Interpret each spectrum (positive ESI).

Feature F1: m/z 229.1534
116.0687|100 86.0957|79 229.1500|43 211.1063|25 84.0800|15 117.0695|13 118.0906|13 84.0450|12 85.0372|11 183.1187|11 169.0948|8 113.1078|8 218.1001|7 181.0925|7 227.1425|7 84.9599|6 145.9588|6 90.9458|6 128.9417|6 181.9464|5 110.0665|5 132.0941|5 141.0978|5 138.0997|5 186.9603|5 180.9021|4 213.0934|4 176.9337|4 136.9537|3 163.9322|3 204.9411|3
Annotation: Likely formula C11H20N2O3 ([M+H]+, ion C11H21N2O3+). Observed at 0.9 min.

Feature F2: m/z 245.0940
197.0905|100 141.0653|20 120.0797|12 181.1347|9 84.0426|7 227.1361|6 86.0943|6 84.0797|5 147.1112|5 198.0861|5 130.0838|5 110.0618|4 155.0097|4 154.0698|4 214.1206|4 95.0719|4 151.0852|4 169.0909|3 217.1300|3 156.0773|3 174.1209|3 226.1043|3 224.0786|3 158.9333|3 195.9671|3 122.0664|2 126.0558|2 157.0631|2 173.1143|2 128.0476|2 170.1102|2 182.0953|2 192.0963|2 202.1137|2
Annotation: [M+H]+ of C10H16N2O3S; a weak lead is CSCCC1NC(=O)C2CC(O)CN2C1=O or something close to it. Observed at 1.0 min.
Peak assignments: 84.0797: C5H10N+; 120.0797: C8H10N+; 141.0653: C6H9N2O2+; 147.1112: C6H15N2O2+ (C4H2OS lost); 197.0905: C9H13N2O3+ (CH4S lost)
Possible structures for C10H16N2O3S [M+H]+ (probability): 55% CSCCC1NC(=O)C2CC(O)CN2C1=O; 45% something else

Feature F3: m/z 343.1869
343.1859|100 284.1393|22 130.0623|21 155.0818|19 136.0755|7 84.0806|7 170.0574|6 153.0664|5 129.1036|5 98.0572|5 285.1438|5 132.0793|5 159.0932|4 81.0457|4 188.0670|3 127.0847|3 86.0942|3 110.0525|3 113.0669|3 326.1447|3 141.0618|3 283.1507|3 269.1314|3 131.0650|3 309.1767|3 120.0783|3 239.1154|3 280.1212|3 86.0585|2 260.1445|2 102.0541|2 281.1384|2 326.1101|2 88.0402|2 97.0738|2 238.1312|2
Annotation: [M+H]+ of C17H22N6O2; a weak lead is NC(N)=NCCCC1NC(=O)C(Cc2c[nH]c3ccccc23)NC1=O or something close to it. Class: Indoles and derivatives. This scan alone may not settle the call. Observed at 0.9 min.
Peak assignments: 81.0457: C4H5N2+; 84.0806: C5H10N+; 88.0402: C3H6NO2+; 102.0541: C4H8NO2+; 132.0793: C9H10N+; 136.0755: C8H10NO+; 153.0664: C7H9N2O2+; 155.0818: C7H11N2O2+; 170.0574: C9H6N4+•; 281.1384: C16H17N4O+ (CH6N2O lost); 284.1393: C16H18N3O2+ (CH5N3 lost); 343.1859: precursor
Possible structures for C17H22N6O2 [M+H]+ (probability): 56% NC(N)=NCCCC1NC(=O)C(Cc2c[nH]c3ccccc23)NC1=O; 44% something else

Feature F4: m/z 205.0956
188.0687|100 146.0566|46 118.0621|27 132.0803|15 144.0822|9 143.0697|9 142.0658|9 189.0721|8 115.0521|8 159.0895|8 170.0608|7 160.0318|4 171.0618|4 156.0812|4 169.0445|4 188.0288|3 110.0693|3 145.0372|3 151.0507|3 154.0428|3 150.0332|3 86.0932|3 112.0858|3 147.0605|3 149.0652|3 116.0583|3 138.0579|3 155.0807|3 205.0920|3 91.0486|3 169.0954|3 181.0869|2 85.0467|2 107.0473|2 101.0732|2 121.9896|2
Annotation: Likely Tryptophan, NC(Cc1c[nH]c2ccccc12)C(=O)O (C11H12N2O2, [M+H]+). Class: Indoles and derivatives. This scan alone may not settle the call. Observed at 1.0 min.
Peak assignments: 132.0803: C9H10N+ (C2H3NO2 lost); 142.0658: C10H8N+ (CH5NO2 lost); 170.0608: C11H8NO+ (H2O + NH3 lost); 188.0687: C11H10NO2+ (NH3 lost)
Possible structures for C11H12N2O2 [M+H]+ (probability): 87% Tryptophan, NC(Cc1c[nH]c2ccccc12)C(=O)O; 13% something else

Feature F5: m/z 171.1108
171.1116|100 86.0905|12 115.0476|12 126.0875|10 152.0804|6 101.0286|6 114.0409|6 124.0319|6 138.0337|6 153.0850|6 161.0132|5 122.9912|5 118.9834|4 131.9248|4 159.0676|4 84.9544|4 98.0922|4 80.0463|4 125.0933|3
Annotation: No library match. No confident formula. Losses from the precursor: C4H8 to 115.0476, C3H9NO2 to 80.0463. Observed at 0.9 min.

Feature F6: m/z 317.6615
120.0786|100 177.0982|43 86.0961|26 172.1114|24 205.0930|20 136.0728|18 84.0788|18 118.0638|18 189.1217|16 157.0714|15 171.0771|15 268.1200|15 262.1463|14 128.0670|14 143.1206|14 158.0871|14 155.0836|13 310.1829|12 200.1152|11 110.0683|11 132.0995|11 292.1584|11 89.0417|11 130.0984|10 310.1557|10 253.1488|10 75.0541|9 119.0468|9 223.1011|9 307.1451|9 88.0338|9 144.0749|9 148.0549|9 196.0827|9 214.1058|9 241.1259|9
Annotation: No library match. No confident formula. Small ions: 86.0961 C5H12N+, 75.0541 C2H7N2O+. Possible markers: 86.0961 (leucine or isoleucine immonium). Observed at 0.9 min.

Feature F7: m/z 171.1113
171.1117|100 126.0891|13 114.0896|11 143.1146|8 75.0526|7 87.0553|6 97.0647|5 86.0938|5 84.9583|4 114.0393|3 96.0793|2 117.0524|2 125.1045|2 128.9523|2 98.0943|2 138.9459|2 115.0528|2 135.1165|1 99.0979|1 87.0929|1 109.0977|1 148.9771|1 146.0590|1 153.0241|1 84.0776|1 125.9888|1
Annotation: The ion is C8H15N2O2+. This scan alone may not settle the call. Observed at 1.0 min.

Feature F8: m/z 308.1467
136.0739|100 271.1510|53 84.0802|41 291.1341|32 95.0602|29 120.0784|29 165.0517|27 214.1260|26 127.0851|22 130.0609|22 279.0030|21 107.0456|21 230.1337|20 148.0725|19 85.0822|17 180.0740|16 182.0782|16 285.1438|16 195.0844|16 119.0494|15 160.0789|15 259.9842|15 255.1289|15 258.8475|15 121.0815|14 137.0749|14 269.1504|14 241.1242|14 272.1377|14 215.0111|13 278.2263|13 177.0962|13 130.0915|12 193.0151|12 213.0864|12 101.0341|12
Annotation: Best ion formula, uncertain: C16H22NO5+. This scan alone may not settle the call. Some main peaks are unassigned, so the spectrum may be mixed. Observed at 1.0 min.

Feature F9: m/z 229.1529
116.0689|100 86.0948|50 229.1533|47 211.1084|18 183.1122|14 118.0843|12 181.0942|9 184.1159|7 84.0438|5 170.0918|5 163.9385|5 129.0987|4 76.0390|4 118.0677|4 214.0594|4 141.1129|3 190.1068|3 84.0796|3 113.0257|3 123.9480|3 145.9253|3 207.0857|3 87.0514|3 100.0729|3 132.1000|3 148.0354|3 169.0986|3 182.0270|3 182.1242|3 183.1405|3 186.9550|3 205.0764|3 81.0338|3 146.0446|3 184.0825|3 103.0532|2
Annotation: The ion is C11H21N2O3+. This scan alone may not settle the call. Some main peaks are unassigned, so the spectrum may be mixed. Observed at 0.9 min.

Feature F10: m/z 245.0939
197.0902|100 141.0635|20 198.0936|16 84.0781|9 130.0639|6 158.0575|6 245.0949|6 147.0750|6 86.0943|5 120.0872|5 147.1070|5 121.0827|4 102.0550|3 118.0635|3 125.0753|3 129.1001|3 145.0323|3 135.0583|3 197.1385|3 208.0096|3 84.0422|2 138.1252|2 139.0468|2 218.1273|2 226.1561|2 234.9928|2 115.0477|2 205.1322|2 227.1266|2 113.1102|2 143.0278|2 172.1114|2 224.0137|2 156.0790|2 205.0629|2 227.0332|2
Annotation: [M+H]+ of C10H16N2O3S; a weak lead is CSCCC1NC(=O)C2CC(O)CN2C1=O or something close to it. Class: Carboxylic acids and derivatives. Observed at 0.9 min.
Peak assignments: 130.0639: C9H8N+; 147.0750: C5H11N2O3+ (C5H6S lost); 197.0902: C9H13N2O3+ (CH4S lost); 245.0949: precursor
Possible structures for C10H16N2O3S [M+H]+ (probability): 57% CSCCC1NC(=O)C2CC(O)CN2C1=O; 43% something else

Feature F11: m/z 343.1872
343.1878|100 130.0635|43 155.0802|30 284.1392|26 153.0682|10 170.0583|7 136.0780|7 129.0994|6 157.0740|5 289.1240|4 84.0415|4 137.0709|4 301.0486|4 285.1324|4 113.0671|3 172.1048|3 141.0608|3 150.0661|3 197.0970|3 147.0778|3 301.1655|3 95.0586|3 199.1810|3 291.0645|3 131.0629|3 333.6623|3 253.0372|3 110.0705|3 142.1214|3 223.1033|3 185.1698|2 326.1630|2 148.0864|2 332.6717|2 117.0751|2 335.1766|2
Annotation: [M+H]+ of C17H22N6O2; a weak lead is NC(N)=NCCCC1NC(=O)C(Cc2c[nH]c3ccccc23)NC1=O or something close to it. Class: Indoles and derivatives. This scan alone may not settle the call. Observed at 0.9 min.
Peak assignments: 110.0705: C5H8N3+; 130.0635: C9H8N+; 137.0709: C7H9N2O+; 142.1214: C8H16NO+; 148.0864: C8H10N3+; 150.0661: C7H8N3O+; 153.0682: C12H9+; 155.0802: C7H11N2O2+; 284.1392: C16H18N3O2+ (CH5N3 lost); 285.1324: C15H17N4O2+ (C2H6N2 lost); 301.1655: C16H21N4O2+ (CH2N2 lost); 343.1878: precursor
Possible structures for C17H22N6O2 [M+H]+ (probability): 51% NC(N)=NCCCC1NC(=O)C(Cc2c[nH]c3ccccc23)NC1=O; 49% something else

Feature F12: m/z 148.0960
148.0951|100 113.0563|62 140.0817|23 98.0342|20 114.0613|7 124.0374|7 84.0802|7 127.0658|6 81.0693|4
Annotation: Best ion formula, uncertain: C6H14NO3+. This scan alone may not settle the call. Observed at 0.9 min.

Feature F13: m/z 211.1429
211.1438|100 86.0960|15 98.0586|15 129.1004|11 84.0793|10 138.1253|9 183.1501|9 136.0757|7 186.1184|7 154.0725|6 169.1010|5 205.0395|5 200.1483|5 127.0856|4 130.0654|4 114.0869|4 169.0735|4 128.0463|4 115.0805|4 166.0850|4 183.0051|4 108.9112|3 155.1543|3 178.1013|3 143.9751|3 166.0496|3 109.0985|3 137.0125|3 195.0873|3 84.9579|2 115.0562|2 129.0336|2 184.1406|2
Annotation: [M+H]+ of C11H18N2O2; a weak lead is Cyclo(proline-leucine), CC(C)CC1NC(=O)C2CCCN2C1=O or something close to it. Observed at 0.9 min.

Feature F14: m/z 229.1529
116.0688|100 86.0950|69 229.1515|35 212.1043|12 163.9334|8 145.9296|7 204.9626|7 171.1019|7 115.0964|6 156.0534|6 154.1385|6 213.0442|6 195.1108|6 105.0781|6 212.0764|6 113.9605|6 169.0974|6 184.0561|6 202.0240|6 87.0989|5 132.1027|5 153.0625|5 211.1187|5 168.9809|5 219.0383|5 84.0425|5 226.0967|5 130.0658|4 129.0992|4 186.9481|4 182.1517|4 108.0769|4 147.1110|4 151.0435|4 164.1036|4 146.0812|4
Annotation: The ion is C11H21N2O3+. This scan alone may not settle the call. Some main peaks are unassigned, so the spectrum may be mixed. Observed at 1.0 min.

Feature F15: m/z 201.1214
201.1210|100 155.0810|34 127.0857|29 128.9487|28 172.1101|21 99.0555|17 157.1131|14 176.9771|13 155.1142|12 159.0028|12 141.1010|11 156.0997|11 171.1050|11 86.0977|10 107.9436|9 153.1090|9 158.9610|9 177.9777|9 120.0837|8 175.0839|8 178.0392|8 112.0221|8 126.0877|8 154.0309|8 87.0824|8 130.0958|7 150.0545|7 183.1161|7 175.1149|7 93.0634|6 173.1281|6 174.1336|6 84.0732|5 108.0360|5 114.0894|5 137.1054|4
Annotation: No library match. No confident formula. Losses from the precursor: CH3NO to 156.0997, C2H4O2 to 141.1010, CH2O2 + H2O to 137.1054. Observed at 0.9 min.

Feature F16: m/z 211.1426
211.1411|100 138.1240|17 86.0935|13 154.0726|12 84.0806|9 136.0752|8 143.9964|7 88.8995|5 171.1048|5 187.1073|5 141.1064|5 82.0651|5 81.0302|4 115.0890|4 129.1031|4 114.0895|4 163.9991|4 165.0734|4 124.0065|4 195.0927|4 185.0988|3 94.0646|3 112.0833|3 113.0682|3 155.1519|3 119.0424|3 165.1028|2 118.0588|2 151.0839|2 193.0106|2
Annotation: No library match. No confident formula. Small ions: 94.0646 C6H8N+, 84.0806 C5H10N+, 82.0651 C5H8N+. Possible markers: 84.0806 (lysine or pipecolate immonium). Observed at 0.9 min.

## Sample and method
Organism listed for the study: Homo sapiens
MS platform: maXis
Study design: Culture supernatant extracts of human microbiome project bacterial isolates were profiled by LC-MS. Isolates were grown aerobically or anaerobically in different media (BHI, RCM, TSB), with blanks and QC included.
This injection: extract: SPE, 100% methanol elution; setting: anaerobic; medium: reinforced clostridial medium; material: culture supernatant; method: C18 reverse phase, positive ESI, maXis Impact HD; strain: Propionibacterium acnes SK182
Dataset: HMP cultures full set
Accession: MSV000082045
